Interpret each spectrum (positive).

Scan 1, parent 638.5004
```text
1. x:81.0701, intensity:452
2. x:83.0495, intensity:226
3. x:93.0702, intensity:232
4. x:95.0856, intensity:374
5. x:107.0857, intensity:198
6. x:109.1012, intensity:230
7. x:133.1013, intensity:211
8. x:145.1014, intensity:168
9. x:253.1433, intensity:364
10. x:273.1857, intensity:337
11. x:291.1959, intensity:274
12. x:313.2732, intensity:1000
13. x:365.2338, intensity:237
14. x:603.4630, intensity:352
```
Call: Ion formula probably C37H68NO7+. RT 374 s.
Peak formulas, by exact mass: 81.0701: C6H9+; 83.0495: C5H7O+; 93.0702: C7H9+; 95.0856: C7H11+; 107.0857: C8H11+; 109.1012: C8H13+; 133.1013: C10H13+; 145.1014: C11H13+; 253.1433: C14H21O4+; 273.1857: C18H25O2+; 291.1959: C18H27O3+; 313.2732: C19H37O3+; 365.2338: C21H33O5+; 603.4630: C37H63O6+ (H2O + NH3 lost)

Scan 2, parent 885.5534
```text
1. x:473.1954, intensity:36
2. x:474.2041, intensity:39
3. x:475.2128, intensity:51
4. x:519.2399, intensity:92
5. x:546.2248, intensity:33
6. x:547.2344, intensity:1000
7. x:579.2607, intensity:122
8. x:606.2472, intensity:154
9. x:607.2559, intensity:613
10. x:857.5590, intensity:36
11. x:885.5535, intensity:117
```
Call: [M+H]+ of C55H72N4O6; a weak lead is Pheophytin-b, C=Cc1c(C)c2cc3nc(c4c5[nH]c(cc6nc(cc1[nH]2)C(C=O)=C6CC)c(C)c5C(=O)C4C(=O)OC)C(CCC(=O)OCC=C(C)CCCC(C)CCCC(C)CCCC(C)C)C3C or something close to it. Class: Tetrapyrroles and derivatives. RT 375 s.
Possible structures for C55H72N4O6 [M+H]+ (probability): Pheophytin-b, C=Cc1c(C)c2cc3nc(c4c5[nH]c(cc6nc(cc1[nH]2)C(C=O)=C6CC)c(C)c5C(=O)C4C(=O)OC)C(CCC(=O)OCC=C(C)CCCC(C)CCCC(C)CCCC(C)C)C3C (0.66); something else (0.34)
Peak formulas, by exact mass: 519.2399: C32H31N4O3+; 547.2344: C33H31N4O4+; 579.2607: C34H35N4O5+; 606.2472: C35H34N4O6+•; 607.2559: C35H35N4O6+; 885.5535: C55H73N4O6+ precursor

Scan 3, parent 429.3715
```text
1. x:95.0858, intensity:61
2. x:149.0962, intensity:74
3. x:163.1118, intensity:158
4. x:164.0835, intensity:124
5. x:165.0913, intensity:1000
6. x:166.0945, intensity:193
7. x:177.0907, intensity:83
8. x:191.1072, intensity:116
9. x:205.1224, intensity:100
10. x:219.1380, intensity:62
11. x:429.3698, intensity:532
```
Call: By mass alone: 149.0962 C10H13O+, 95.0858 C7H11+. No confident formula. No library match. RT 392 s.

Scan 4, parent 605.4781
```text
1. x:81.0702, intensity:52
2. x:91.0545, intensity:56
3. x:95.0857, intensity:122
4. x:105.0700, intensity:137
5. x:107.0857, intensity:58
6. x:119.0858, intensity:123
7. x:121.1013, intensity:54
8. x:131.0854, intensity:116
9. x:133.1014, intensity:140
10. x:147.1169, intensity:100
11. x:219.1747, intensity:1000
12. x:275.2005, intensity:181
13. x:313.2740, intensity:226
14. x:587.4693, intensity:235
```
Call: Ion formula probably C37H65O6+. RT 384 s.
Peak formulas, by exact mass: 81.0702: C6H9+; 91.0545: C7H7+; 95.0857: C7H11+; 105.0700: C8H9+; 107.0857: C8H11+; 119.0858: C9H11+; 121.1013: C9H13+; 131.0854: C10H11+; 133.1014: C10H13+; 147.1169: C11H15+; 219.1747: C15H23O+; 275.2005: C18H27O2+; 313.2740: C19H37O3+; 587.4693: C37H63O5+ (H2O lost)

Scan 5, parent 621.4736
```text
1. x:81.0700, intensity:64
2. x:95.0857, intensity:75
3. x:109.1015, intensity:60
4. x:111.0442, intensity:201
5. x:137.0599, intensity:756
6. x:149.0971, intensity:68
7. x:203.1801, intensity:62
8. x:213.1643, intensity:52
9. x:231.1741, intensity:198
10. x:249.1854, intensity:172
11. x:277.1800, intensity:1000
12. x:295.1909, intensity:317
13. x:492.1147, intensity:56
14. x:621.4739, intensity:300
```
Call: Ion formula probably C37H65O7+. RT 373 s.
Peak formulas, by exact mass: 81.0700: C6H9+; 95.0857: C7H11+; 109.1015: C8H13+; 111.0442: C6H7O2+; 137.0599: C8H9O2+; 149.0971: C10H13O+; 203.1801: C15H23+; 213.1643: C16H21+; 231.1741: C16H23O+; 249.1854: C16H25O2+; 277.1800: C17H25O3+; 295.1909: C17H27O4+; 621.4739: C37H65O7+ precursor

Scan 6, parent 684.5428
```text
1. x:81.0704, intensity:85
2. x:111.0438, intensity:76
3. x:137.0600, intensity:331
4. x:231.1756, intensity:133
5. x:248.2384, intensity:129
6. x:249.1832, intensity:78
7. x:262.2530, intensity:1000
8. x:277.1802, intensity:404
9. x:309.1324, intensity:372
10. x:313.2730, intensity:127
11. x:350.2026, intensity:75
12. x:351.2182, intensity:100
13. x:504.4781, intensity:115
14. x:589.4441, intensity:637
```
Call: A weak lead: HexCer 33:2;O2, C39H73NO8, [M+H]+. RT 373 s.
Peak formulas, by exact mass: 81.0704: C6H9+; 111.0438: C6H7O2+; 137.0600: C8H9O2+; 231.1756: C16H23O+; 248.2384: C17H30N+; 262.2530: C18H32N+; 277.1802: C17H25O3+; 309.1324: C16H21O6+; 313.2730: C19H37O3+; 351.2182: C20H31O5+; 504.4781: C33H62NO2+

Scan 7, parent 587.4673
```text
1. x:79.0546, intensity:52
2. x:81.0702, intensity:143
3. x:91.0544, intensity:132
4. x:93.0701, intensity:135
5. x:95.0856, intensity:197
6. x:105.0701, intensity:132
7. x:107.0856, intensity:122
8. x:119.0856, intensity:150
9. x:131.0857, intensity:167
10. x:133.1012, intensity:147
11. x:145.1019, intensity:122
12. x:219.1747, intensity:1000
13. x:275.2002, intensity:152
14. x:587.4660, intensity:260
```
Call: Ion formula probably C37H63O5+. Another ion of the same compound would help confirm this. RT 386 s.
Peak formulas, by exact mass: 79.0546: C6H7+; 81.0702: C6H9+; 91.0544: C7H7+; 93.0701: C7H9+; 95.0856: C7H11+; 105.0701: C8H9+; 107.0856: C8H11+; 119.0856: C9H11+; 131.0857: C10H11+; 133.1012: C10H13+; 145.1019: C11H13+; 219.1747: C15H23O+; 275.2002: C18H27O2+; 587.4660: C37H63O5+ precursor

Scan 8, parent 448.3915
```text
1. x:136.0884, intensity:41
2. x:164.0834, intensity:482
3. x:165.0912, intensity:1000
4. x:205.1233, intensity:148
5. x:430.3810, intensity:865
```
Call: Neutral losses: H2O to 430.3810. Formula candidates: C27H50N3O2+, score 0.83. If right, neutral C27H49N3O2, [M+H]+. Under C27H50N3O2+: peaks explained: 430.3810 C27H48N3O+, 205.1233 C13H17O2+, 165.0912 C10H13O2+. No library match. RT 389 s.

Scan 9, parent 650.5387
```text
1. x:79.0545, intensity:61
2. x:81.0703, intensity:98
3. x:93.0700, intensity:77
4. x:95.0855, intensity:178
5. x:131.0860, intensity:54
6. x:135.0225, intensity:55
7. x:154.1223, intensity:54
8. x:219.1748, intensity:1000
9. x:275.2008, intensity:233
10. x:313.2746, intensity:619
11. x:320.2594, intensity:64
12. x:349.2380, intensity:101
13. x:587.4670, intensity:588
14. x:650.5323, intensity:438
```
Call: Ion formula probably C39H72NO6+. RT 387 s.
Peak formulas, by exact mass: 79.0545: C6H7+; 81.0703: C6H9+; 93.0700: C7H9+; 95.0855: C7H11+; 131.0860: C10H11+; 154.1223: C9H16NO+; 219.1748: C15H23O+; 275.2008: C18H27O2+; 313.2746: C19H37O3+; 320.2594: C20H34NO2+; 349.2380: C21H33O4+; 587.4670: C37H63O5+ (C2H9NO lost); 650.5323: C39H72NO6+ precursor

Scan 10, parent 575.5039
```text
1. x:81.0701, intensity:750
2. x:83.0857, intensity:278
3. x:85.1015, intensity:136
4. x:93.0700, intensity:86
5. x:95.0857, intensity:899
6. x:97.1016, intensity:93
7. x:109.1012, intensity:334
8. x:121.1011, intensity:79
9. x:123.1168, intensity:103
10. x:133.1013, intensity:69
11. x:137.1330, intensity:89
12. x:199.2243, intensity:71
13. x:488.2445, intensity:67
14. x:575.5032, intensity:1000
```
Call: Ion formula probably C37H67O4+. The call may need more than this one scan. RT 372 s.
Peak formulas, by exact mass: 81.0701: C6H9+; 83.0857: C6H11+; 85.1015: C6H13+; 93.0700: C7H9+; 95.0857: C7H11+; 97.1016: C7H13+; 109.1012: C8H13+; 121.1011: C9H13+; 123.1168: C9H15+; 133.1013: C10H13+; 137.1330: C10H17+; 575.5032: C37H67O4+ precursor

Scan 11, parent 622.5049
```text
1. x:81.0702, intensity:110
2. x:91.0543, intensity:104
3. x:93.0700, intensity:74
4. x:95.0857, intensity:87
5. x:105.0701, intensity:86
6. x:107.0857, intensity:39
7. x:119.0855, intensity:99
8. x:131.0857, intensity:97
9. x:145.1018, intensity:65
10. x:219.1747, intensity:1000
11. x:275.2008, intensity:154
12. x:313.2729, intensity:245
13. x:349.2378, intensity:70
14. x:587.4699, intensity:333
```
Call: Ion formula probably C37H68NO6+. RT 387 s.
Peak formulas, by exact mass: 81.0702: C6H9+; 91.0543: C7H7+; 93.0700: C7H9+; 95.0857: C7H11+; 105.0701: C8H9+; 119.0855: C9H11+; 131.0857: C10H11+; 145.1018: C11H13+; 219.1747: C15H23O+; 275.2008: C18H27O2+; 313.2729: C19H37O3+; 349.2378: C21H33O4+; 587.4699: C37H63O5+ (H2O + NH3 lost)

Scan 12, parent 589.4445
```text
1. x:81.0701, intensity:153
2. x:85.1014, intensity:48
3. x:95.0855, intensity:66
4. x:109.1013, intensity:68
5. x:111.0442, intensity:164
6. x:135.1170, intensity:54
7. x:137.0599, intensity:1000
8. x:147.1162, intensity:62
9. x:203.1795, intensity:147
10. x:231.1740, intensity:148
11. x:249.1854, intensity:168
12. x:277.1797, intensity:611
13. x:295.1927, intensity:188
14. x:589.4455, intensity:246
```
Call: By mass alone: 135.1170 C10H15+, 111.0442 C6H7O2+, 109.1013 C8H13+, 95.0855 C7H11+, 81.0701 C6H9+. Formula candidates: C31H61N2O8+, score 0.35. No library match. RT 373 s.

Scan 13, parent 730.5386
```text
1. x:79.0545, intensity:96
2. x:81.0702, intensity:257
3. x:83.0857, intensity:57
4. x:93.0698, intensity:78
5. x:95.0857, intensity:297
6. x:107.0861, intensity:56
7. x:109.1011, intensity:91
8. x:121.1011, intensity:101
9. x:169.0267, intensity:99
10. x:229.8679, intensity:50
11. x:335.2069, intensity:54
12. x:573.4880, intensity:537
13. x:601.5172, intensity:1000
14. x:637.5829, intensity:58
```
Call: Ion formula probably C40H77NO8P+. RT 376 s.
Peak formulas, by exact mass: 79.0545: C6H7+; 81.0702: C6H9+; 83.0857: C6H11+; 93.0698: C7H9+; 95.0857: C7H11+; 107.0861: C8H11+; 109.1011: C8H13+; 121.1011: C9H13+; 169.0267: C4H10O5P+; 573.4880: C37H65O4+

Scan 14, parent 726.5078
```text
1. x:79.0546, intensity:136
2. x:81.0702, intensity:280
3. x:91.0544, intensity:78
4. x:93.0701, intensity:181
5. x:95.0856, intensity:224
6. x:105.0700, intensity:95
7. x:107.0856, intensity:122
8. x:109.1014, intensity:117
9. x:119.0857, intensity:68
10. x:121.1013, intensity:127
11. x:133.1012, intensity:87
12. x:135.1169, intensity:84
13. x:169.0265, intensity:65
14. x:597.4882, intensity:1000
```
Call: [M+NH4]+ of C40H69O8P; a weak lead is CCC=CCC=CCC=CCCCCCCCC(=O)OC(COC(=O)CCCCCCCC=CCC=CCCCCC)COP(=O)(O)OC or something close to it. Class: Glycerophospholipids. RT 391 s.
Possible structures for C40H69O8P [M+NH4]+ (probability): CCC=CCC=CCC=CCCCCCCCC(=O)OC(COC(=O)CCCCCCCC=CCC=CCCCCC)COP(=O)(O)OC (0.66); CCC=CCC=CCC=CCCCCCCCCCC(=O)OC(COC(=O)CCCCCCCC=CCC=CCCC)COP(=O)(O)OC (0.04); something else (0.30)
Peak formulas, by exact mass: 79.0546: C6H7+; 81.0702: C6H9+; 91.0544: C7H7+; 93.0701: C7H9+; 95.0856: C7H11+; 105.0700: C8H9+; 107.0856: C8H11+; 109.1014: C8H13+; 119.0857: C9H11+; 121.1013: C9H13+; 133.1012: C10H13+; 135.1169: C10H15+; 169.0265: C4H10O5P+

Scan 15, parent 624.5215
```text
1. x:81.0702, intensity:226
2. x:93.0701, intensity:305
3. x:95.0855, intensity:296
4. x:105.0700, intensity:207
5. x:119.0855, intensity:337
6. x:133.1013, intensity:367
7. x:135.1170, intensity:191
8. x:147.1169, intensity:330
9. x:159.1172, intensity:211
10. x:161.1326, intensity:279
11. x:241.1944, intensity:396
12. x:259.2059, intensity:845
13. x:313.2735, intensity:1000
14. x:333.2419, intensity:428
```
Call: Ion formula probably C37H70NO6+. RT 384 s.
Peak formulas, by exact mass: 81.0702: C6H9+; 93.0701: C7H9+; 95.0855: C7H11+; 105.0700: C8H9+; 119.0855: C9H11+; 133.1013: C10H13+; 135.1170: C10H15+; 147.1169: C11H15+; 159.1172: C12H15+; 161.1326: C12H17+; 241.1944: C18H25+; 259.2059: C18H27O+; 313.2735: C19H37O3+; 333.2419: C21H33O3+

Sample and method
Source: Cucumis melo
Mass spectrometer: Q Exactive
Treatment: Bacillus FZB42
Material: stem 5
Project: bacterized plants
